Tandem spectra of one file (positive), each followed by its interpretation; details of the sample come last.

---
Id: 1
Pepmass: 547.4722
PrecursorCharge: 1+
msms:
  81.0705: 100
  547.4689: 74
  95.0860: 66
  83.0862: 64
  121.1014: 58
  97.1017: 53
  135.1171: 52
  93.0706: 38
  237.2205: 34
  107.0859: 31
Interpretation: By mass alone: 135.1171 C10H15+, 121.1014 C9H13+, 107.0859 C8H11+, 97.1017 C7H13+, 95.0860 C7H11+, 93.0706 C7H9+, 83.0862 C6H11+, 81.0705 C6H9+. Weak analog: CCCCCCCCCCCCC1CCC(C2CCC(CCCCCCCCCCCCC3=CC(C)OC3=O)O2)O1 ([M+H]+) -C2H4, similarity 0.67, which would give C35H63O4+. It comes off at 27.5 min.

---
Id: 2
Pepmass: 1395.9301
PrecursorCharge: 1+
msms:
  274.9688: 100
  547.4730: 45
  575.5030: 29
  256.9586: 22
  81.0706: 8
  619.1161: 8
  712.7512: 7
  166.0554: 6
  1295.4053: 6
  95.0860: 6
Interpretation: By mass alone: 95.0860 C7H11+, 81.0706 C6H9+. It comes off at 27.5 min.

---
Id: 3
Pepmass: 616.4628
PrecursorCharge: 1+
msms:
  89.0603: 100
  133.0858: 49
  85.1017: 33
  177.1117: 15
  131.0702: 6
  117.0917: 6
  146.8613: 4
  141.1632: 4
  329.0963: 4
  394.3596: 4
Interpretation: Tentatively CCCCCCCCCCOCCOCCOCCOCCOCCOCCOCCOCCOCCOCCO or a related isomer (C30H62O11, [M+NH4]+). Likely class: Organooxygen compounds. Confidence 0.52. It comes off at 27.6 min.
Possible structures for C30H62O11 [M+NH4]+ (probability): CCCCCCCCCCOCCOCCOCCOCCOCCOCCOCCOCCOCCOCCO 0.36; other 0.64
Peak assignments: 85.1017: C6H13+; 89.0603: C4H9O2+; 117.0917: C6H13O2+; 131.0702: C6H11O3+; 133.0858: C6H13O3+

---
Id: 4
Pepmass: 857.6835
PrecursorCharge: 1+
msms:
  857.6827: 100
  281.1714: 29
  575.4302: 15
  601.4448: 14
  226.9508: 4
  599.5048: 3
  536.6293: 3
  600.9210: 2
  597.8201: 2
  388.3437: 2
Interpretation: Ion formula probably C51H94NaO8+. Another ion of the same compound would help confirm this. It comes off at 27.7 min.

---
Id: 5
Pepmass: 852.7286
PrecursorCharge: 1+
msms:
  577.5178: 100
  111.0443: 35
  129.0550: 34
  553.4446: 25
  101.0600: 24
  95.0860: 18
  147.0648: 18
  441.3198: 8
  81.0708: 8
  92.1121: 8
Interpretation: By mass alone: 129.0550 C6H9O3+, 111.0443 C6H7O2+, 101.0600 C5H9O2+, 95.0860 C7H11+, 81.0708 C6H9+. It comes off at 27.7 min.

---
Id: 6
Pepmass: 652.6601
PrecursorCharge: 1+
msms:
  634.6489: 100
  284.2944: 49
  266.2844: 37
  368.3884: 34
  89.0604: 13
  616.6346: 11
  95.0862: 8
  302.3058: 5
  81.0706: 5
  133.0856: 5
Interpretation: Composition C42H86NO3+; not identified further. This scan alone may not settle the call. It comes off at 27.8 min.

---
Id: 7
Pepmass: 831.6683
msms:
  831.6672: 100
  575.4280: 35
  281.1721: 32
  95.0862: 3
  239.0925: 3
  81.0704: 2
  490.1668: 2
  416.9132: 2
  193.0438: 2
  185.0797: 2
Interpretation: Ion formula probably C49H92NaO8+. Another ion of the same compound would help confirm this. It comes off at 27.9 min.

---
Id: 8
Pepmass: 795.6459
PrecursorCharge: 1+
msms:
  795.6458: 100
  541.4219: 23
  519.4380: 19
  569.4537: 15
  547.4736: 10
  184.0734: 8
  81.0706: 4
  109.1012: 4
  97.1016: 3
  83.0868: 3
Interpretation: By mass alone: 109.1012 C8H13+, 97.1016 C7H13+, 81.0706 C6H9+. It comes off at 27.9 min.

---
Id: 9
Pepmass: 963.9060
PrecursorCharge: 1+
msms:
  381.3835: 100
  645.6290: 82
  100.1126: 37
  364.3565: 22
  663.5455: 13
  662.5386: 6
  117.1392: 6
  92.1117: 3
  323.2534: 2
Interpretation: By mass alone: 117.1392 C6H17N2+, 100.1126 C6H14N+. It comes off at 27.9 min.

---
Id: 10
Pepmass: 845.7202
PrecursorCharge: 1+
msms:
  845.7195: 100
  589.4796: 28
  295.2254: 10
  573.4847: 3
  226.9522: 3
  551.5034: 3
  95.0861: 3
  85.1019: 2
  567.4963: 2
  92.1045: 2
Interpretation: By mass alone: 95.0861 C7H11+, 85.1019 C6H13+. It comes off at 27.9 min.

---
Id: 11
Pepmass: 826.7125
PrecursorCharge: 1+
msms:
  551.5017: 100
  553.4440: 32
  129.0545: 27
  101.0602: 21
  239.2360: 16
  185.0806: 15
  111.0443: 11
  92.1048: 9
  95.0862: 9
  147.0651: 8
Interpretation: By mass alone: 111.0443 C6H7O2+, 101.0602 C5H9O2+, 95.0862 C7H11+. It comes off at 27.9 min.

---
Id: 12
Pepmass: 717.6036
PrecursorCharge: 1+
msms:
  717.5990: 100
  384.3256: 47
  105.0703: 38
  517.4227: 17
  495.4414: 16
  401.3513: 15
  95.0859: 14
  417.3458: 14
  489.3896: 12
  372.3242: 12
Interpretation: By mass alone: 105.0703 C8H9+, 95.0859 C7H11+. It comes off at 28.1 min.

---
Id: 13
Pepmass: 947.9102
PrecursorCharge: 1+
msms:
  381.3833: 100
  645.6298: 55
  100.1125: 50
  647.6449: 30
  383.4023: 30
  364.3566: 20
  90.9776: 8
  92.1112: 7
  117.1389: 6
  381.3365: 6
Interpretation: By mass alone: 117.1389 C6H17N2+, 100.1125 C6H14N+. It comes off at 28.2 min.

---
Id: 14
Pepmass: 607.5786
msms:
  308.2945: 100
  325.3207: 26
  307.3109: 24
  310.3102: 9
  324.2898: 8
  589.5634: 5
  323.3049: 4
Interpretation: C38H75N2O3+; most likely C38H74N2O3 as [M+H]+. No structure assigned. It comes off at 28.2 min.

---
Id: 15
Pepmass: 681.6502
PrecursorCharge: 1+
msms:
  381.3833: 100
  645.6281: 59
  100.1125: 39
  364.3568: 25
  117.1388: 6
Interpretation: By mass alone: 117.1388 C6H17N2+, 100.1125 C6H14N+. It comes off at 28.3 min.

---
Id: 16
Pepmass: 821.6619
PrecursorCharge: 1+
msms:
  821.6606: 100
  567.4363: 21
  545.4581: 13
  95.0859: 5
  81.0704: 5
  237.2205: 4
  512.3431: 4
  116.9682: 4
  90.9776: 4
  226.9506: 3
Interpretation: By mass alone: 95.0859 C7H11+, 81.0704 C6H9+. It comes off at 28.3 min.

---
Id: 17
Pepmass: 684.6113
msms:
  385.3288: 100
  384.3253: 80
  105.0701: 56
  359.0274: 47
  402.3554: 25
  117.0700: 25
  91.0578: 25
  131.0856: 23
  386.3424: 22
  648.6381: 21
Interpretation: Precursor loses HCl to 648.6381. By mass alone: 131.0856 C10H11+, 117.0700 C9H9+, 105.0701 C8H9+. It comes off at 28.3 min.

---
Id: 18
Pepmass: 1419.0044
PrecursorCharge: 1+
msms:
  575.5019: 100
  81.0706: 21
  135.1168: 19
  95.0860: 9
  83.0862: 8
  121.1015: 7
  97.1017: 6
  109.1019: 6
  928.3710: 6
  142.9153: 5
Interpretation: Ion formula probably C77H146NO17P2+. Another ion of the same compound would help confirm this. Some main peaks are unassigned, so the spectrum may be mixed. It comes off at 28.4 min.

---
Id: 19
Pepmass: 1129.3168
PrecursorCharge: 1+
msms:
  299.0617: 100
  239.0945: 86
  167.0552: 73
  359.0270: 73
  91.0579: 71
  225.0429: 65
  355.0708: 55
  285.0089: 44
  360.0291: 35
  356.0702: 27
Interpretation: Reads as siloxane background ion. Confidence 0.95. It comes off at 28.5 min.

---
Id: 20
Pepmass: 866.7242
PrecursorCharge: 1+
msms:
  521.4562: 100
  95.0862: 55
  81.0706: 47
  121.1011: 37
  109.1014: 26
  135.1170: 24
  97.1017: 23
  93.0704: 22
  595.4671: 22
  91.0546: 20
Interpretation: Composition C55H96NO6+; not identified further. Likely class: Glycerolipids. Confidence 0.99. It comes off at 28.5 min.
Peak assignments: 81.0706: C6H9+; 91.0546: C7H7+; 93.0704: C7H9+; 95.0862: C7H11+; 97.1017: C7H13+; 109.1014: C8H13+; 121.1011: C9H13+; 135.1170: C10H15+

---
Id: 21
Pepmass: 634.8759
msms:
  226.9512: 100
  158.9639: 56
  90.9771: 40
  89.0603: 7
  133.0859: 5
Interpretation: Reads as inorganic or metal-containing ion. Confidence 0.80. It comes off at 28.5 min.

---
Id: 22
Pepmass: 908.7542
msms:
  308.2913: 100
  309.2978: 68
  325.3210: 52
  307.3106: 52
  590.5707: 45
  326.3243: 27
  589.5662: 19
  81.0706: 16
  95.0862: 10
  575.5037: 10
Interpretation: By mass alone: 95.0862 C7H11+, 81.0706 C6H9+. It comes off at 28.6 min.

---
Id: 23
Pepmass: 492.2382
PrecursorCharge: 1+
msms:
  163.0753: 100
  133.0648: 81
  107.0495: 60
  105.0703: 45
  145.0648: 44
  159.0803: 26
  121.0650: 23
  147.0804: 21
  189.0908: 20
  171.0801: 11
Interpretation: C29H34NO6+; most likely C29H30O6 as [M+NH4]+. No structure assigned. Likely class: Benzene and substituted derivatives. Confidence 0.99. It comes off at 28.6 min.
Possible structures for C29H30O6 [M+NH4]+ (probability): c1ccc(OCC2CO2)c(Cc2cccc(Cc3ccccc3OCC3CO3)c2OCC2CO2)c1 0.09; CC(c1ccc(OCC2CO2)cc1)(c1ccc(OCC2CO2)cc1)c1ccc(OCC2CO2)cc1 0.06; c1cc(OCC2CO2)ccc1Cc1ccc(Cc2ccc(OCC3CO3)cc2)c(OCC2CO2)c1 0.04; other 0.81
Peak assignments: 105.0703: C8H9+; 107.0495: C7H7O+; 121.0650: C8H9O+; 133.0648: C9H9O+; 145.0648: C10H9O+; 147.0804: C10H11O+; 159.0803: C11H11O+; 163.0753: C10H11O2+; 189.0908: C12H13O2+

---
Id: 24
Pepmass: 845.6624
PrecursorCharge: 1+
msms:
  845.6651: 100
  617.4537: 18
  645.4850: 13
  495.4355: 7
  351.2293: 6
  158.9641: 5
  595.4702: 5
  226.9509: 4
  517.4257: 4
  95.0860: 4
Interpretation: Composition C53H90NaO6+; not identified further. It comes off at 28.6 min.

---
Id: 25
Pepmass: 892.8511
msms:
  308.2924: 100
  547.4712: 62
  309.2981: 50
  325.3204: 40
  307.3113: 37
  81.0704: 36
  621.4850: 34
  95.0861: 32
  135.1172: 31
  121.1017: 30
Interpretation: By mass alone: 135.1172 C10H15+, 121.1017 C9H13+, 95.0861 C7H11+, 81.0704 C6H9+. It comes off at 28.7 min.

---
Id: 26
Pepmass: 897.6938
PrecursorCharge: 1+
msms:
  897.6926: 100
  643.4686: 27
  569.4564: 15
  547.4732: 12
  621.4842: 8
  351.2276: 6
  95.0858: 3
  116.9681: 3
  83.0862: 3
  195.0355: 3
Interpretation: Composition C57H94NaO6+; not identified further. Another ion of the same compound would help confirm this. It comes off at 28.8 min.

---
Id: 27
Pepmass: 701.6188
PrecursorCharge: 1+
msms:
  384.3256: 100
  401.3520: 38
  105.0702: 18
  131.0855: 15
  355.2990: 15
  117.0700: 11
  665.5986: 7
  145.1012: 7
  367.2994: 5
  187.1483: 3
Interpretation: Ion formula probably C44H81N2O4+. Likely class: Fatty Acyls. Confidence 0.67. It comes off at 28.8 min.
Possible structures for C44H80N2O4 [M+H]+ (probability): CCCCCCC(O)CCCCCCCCCCC(=O)NCc1cccc(CNC(=O)CCCCCCCCCCC(O)CCCCCC)c1 0.42; other 0.58
Peak assignments: 105.0702: C8H9+; 117.0700: C9H9+; 131.0855: C10H11+; 145.1012: C11H13+; 665.5986: C44H77N2O2+ (2 H2O lost)

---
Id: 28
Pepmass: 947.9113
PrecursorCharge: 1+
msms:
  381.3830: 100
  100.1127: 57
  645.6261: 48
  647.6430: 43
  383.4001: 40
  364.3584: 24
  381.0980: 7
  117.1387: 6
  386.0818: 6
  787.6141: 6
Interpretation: By mass alone: 117.1387 C6H17N2+, 100.1127 C6H14N+. It comes off at 29.0 min.

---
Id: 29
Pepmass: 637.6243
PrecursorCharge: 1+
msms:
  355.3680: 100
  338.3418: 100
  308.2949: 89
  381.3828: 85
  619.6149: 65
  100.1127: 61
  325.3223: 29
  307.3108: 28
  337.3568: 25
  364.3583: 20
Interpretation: C40H81N2O3+; most likely C40H80N2O3 as [M+H]+. No structure assigned. It comes off at 29.0 min.

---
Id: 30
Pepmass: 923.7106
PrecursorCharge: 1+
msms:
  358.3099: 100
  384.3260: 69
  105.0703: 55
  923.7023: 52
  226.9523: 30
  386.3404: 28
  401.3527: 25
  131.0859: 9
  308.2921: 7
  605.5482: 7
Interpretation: By mass alone: 131.0859 C10H11+, 105.0703 C8H9+. It comes off at 29.0 min.

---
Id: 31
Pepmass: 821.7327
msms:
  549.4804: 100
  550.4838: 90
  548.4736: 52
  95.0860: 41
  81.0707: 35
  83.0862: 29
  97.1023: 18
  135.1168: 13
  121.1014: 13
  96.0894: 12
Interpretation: By mass alone: 121.1014 C9H13+, 95.0860 C7H11+, 83.0862 C6H11+, 81.0707 C6H9+. It comes off at 29.1 min.

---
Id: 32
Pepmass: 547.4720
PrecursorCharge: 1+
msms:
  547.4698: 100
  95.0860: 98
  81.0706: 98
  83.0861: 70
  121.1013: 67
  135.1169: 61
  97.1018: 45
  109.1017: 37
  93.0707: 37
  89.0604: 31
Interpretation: By mass alone: 135.1169 C10H15+, 121.1013 C9H13+, 109.1017 C8H13+, 97.1018 C7H13+, 95.0860 C7H11+, 93.0707 C7H9+, 89.0604 C4H9O2+, 83.0861 C6H11+, 81.0706 C6H9+. Possible markers: 89.0604 (polyethylene glycol unit). It comes off at 29.1 min.

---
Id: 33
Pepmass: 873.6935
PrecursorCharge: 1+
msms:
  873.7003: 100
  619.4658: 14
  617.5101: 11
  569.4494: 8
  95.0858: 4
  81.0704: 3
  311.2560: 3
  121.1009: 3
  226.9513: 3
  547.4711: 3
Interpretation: By mass alone: 95.0858 C7H11+, 81.0704 C6H9+. It comes off at 29.1 min.

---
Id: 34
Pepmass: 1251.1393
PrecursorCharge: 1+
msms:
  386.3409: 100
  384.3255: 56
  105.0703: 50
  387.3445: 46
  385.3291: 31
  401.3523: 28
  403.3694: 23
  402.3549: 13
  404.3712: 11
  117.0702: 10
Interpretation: By mass alone: 117.0702 C9H9+, 105.0703 C8H9+. It comes off at 29.2 min.

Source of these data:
Sample origin: Homo sapiens
MS platform: Exactive (Thermo Scientific)
Treatment: palmitate
Extract: chloroform/methanol
Material: hepatoma cells
Strain: HepG2
Dataset: MetaboLights MTBLS582 - GNPS Global Analyses of Selective Insulin Resistance in Hepatocytes due to Palmitate Lipotoxicity
